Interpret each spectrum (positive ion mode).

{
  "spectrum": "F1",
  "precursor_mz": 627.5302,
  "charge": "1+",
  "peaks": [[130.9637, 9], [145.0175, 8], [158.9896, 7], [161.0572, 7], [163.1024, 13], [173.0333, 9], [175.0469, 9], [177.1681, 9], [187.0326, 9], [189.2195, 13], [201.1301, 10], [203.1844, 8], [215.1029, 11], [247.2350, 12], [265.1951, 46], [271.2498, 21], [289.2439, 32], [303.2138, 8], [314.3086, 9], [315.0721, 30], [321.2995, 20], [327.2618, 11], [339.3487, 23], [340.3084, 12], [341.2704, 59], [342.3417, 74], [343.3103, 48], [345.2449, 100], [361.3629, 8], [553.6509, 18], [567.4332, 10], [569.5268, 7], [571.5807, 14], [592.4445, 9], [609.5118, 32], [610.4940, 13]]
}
Ion formula C41H71O4+; adduct and structure open. A better scan would help confirm this. RT 47.8 min.

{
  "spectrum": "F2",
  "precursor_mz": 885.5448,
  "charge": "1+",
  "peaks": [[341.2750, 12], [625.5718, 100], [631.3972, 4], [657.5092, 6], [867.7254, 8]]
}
Ion C47H82O13P+, likely [M+H]+ of C47H81O13P; structure open. Likely class: Glycerophospholipids. A better scan would help confirm this. RT 47.9 min.
Assigned peaks: 631.3972 C33H60O9P+; 625.5718 C46H73+

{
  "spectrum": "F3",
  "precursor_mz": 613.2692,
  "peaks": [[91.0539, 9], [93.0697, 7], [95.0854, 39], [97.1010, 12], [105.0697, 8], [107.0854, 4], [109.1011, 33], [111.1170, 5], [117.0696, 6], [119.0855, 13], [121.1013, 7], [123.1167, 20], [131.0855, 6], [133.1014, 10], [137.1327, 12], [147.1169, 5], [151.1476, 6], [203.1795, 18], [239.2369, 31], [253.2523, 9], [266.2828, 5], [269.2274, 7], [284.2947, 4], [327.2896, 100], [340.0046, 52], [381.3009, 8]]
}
Low-mass fragments fit 151.1476 C11H19+, 137.1327 C10H17+, 133.1014 C10H13+, 131.0855 C10H11+, 123.1167 C9H15+, 121.1013 C9H13+, 119.0855 C9H11+, 117.0696 C9H9+, 111.1170 C8H15+, 109.1011 C8H13+, 105.0697 C8H9+, 97.1010 C7H13+, 95.0854 C7H11+, 93.0697 C7H9+, 91.0539 C7H7+. Formula candidates: C27H41N4O12+, score 0.11. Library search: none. RT 47.9 min.

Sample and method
Sample origin: Homo sapiens
Mass spectrometer: LTQ Orbitrap Velos
Preparation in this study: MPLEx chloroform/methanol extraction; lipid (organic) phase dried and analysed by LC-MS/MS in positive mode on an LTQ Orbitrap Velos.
Treatment: mock infection
Time: 24 hours
Material: Calu-3 2B4 cells
Method: lipidomics, positive mode
Study: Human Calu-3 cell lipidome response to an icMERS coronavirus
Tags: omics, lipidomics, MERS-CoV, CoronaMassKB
